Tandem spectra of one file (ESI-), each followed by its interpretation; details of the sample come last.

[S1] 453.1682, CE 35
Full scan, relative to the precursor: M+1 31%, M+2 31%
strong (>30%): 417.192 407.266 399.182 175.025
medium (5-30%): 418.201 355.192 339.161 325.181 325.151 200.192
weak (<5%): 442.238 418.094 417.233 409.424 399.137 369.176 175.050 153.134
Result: Best ion formula, uncertain: C23H30ClO7-. A better scan would help confirm this. Confidence 0.78. Eluted at 89.7 min.
Annotated peaks: 175.025 C6H7O6- | 325.181 C21H25O3- | 339.161 C21H23O4- | 355.192 C22H27O4- | 399.137 C23H24ClO4- | 399.182 C23H27O6- | 417.192 C23H29O7-

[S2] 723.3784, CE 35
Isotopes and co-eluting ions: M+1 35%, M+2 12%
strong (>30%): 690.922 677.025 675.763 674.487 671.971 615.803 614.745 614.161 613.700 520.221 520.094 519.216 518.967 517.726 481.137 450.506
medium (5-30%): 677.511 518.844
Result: Best ion formula, uncertain: C34H59O16-. A better scan would help confirm this. Much of the strong signal is not assigned to this ion. Eluted at 77.1 min.

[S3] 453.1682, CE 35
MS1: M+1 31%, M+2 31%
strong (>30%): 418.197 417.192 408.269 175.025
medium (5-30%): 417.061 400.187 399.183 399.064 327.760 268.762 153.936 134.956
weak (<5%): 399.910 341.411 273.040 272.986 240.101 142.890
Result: Best ion formula, uncertain: C23H30ClO7-. Eluted at 89.8 min.

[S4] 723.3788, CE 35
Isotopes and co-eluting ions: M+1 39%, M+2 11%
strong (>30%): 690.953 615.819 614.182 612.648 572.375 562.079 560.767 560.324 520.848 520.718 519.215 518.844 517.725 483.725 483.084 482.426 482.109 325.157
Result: Best ion formula, uncertain: C34H59O16-. A better scan would help confirm this. Much of the strong signal is not assigned to this ion. Eluted at 77.5 min.

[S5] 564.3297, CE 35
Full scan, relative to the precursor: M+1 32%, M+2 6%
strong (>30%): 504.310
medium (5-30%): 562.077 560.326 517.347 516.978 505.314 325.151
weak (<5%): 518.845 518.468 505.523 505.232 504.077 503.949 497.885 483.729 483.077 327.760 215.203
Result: Best ion formula, uncertain: C27H51NO9P-. Confidence 0.74. Eluted at 83.5 min.
Annotated peaks: 504.310 C25H47NO7P-

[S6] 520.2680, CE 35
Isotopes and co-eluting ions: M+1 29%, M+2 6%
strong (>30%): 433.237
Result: Tentatively the lipid LPS 18:2 (C24H44NO9P, [M-H]-). A better scan would help confirm this. Confidence 0.60. Eluted at 83.8 min.
Annotated peaks: 433.237 C21H38O7P-

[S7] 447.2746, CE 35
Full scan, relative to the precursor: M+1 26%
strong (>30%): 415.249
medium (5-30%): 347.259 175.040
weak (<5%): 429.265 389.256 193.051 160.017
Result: [M-H]- of C26H40O6; a weak lead is 16-feruloyloxypalmitic acid, COc1cc(C=CC(=O)OCCCCCCCCCCCCCCCC(=O)O)ccc1O or something close to it. Confidence 0.51. Eluted at 100.0 min.
Candidates for C26H40O6 [M-H]-, with the chance of each: 16-feruloyloxypalmitic acid, COc1cc(C=CC(=O)OCCCCCCCCCCCCCCCC(=O)O)ccc1O 0.24 | not listed 0.76
Annotated peaks: 175.040 C10H7O3- | 347.259 C22H35O3- | 415.249 C25H35O5-

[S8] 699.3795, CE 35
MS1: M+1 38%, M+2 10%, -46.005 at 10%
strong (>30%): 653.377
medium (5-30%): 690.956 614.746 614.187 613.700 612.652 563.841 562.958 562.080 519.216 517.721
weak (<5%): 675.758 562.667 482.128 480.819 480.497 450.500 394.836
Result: Best ion formula, uncertain: C32H59O16-. Another ion of the same compound would help confirm this. Confidence 0.69. Eluted at 78.9 min.
Annotated peaks: 653.377 C31H57O14-

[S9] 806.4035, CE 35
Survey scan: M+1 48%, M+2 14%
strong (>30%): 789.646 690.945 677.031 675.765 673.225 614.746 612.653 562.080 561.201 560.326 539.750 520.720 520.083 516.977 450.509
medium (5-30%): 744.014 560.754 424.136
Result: Best ion formula, uncertain: C45H53FN7O6-. Much of the strong signal is not assigned to this ion. Eluted at 91.7 min.

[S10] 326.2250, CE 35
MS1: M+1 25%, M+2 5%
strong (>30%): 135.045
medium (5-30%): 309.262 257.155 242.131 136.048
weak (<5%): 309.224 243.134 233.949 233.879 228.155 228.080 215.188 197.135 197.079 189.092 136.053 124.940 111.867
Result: Formula candidates: C18H33NO2P- 0.17. Eluted at 96.8 min.

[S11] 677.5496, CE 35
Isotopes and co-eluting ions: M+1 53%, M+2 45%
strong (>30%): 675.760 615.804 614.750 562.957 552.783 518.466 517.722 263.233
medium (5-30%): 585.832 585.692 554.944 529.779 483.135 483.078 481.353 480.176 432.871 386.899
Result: Likely inorganic or metal-containing ion. Confidence 0.65. Eluted at 104.7 min.

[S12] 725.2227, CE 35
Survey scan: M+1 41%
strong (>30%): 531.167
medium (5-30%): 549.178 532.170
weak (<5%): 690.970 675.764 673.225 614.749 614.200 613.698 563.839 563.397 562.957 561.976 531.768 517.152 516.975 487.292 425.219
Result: Formula candidates: C40H37O13- 0.69. Top candidate: [M-H]- of C40H38O13. Assuming C40H37O13-: main product ions: 549.178 C30H29O10-, 531.167 C30H27O9-. Eluted at 79.9 min.

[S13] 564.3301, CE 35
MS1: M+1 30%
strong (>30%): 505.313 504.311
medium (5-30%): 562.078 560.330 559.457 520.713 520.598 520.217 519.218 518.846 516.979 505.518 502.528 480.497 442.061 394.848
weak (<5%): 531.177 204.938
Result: Best ion formula, uncertain: C27H51NO9P-. Eluted at 85.5 min.

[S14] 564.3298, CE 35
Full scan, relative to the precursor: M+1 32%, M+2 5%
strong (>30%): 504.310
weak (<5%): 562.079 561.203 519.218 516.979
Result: Best ion formula, uncertain: C27H51NO9P-. Confidence 0.66. Eluted at 84.4 min.
Annotated peaks: 504.310 C25H47NO7P-

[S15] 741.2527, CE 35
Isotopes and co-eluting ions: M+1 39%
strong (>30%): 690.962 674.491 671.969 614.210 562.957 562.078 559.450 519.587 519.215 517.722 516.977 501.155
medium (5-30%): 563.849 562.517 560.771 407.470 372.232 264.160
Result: Best ion formula, uncertain: C38H41N6O6S2-. A better scan would help confirm this. Much of the strong signal is not assigned to this ion. Eluted at 81.4 min.

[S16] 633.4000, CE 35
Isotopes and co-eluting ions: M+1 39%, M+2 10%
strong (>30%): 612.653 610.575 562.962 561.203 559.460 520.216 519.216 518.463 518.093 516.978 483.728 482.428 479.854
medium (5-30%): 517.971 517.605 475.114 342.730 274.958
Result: Best ion formula, uncertain: C36H57O9-. Much of the strong signal is not assigned to this ion. Eluted at 104.3 min.

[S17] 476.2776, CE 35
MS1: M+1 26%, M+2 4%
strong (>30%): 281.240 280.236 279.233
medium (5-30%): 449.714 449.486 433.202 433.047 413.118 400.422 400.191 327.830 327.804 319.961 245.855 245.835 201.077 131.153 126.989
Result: Probably LPE 18:2, C23H44NO7P, as [M-H]-. Confidence 0.74. Eluted at 80.0 min.
Annotated peaks: 279.233 C18H31O2-

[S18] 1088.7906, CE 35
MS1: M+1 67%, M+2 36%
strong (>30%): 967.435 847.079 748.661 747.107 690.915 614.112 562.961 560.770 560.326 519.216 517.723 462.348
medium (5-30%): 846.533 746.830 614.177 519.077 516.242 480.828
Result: Best ion formula, uncertain: C63H111NO11P-. Much of the strong signal is not assigned to this ion. Eluted at 98.0 min.

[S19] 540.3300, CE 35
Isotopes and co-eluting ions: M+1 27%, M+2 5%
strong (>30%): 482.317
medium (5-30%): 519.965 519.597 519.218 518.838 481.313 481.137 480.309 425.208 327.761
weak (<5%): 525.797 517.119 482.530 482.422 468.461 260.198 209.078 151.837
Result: Best ion formula, uncertain: C25H51NO9P-. A better scan would help confirm this. Much of the strong signal is not assigned to this ion. Eluted at 93.2 min.

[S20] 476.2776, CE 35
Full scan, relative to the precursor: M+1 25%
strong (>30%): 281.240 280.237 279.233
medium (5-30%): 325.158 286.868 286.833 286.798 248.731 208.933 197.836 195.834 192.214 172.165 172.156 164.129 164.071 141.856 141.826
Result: Probably LPE 18:2, C23H44NO7P, as [M-H]-. Confidence 0.74. Eluted at 78.7 min.
Annotated peaks: 164.071 C9H10NO2- | 164.129 C7H18NO3- | 279.233 C18H31O2-

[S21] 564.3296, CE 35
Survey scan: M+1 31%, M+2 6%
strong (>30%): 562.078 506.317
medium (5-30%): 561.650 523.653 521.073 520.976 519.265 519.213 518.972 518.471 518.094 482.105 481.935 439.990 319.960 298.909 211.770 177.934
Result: Composition C27H51NO9P-; not identified further. A better scan would help confirm this. Much of the strong signal is not assigned to this ion. Eluted at 84.7 min.

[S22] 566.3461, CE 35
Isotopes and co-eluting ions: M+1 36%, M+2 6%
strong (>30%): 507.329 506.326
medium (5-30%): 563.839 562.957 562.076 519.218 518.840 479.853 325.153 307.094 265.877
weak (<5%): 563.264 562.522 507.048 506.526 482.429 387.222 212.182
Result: Best ion formula, uncertain: C27H53NO9P-. A better scan would help confirm this. Confidence 0.86. Eluted at 93.9 min.
Annotated peaks: 307.094 C12H20O7P- | 506.326 C25H49NO7P-

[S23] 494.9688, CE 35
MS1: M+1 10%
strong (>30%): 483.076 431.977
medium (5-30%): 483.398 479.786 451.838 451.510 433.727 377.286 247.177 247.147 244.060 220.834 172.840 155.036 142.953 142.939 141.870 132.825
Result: Likely inorganic or metal-containing ion. Confidence 0.65. Eluted at 91.9 min.

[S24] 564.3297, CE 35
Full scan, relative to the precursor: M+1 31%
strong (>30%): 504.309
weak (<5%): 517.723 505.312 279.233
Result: Likely formula C26H50NO7P ([M+HCOO]-, ion C27H51NO9P-). Class: Glycerophospholipids. Confidence 0.81. Eluted at 82.5 min.
Annotated peaks: 504.309 C25H47NO7P-

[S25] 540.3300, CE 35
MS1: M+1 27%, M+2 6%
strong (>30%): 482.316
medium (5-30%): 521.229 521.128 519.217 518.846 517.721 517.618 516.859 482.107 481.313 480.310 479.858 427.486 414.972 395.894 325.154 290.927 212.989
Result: Best ion formula, uncertain: C25H51NO9P-. Much of the strong signal is not assigned to this ion. Eluted at 94.2 min.

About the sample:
Listed for the study as a whole: Petroselinum crispum, blank sample
Instrument: LTQ-FT (Thermo Fisher Scientific)
Sample metadata: treatment: cultivation shelf grown; cultivar: Paramount; organism: Petroselinum crispum; tissue: root
Title: LC-MS analysis of parsley
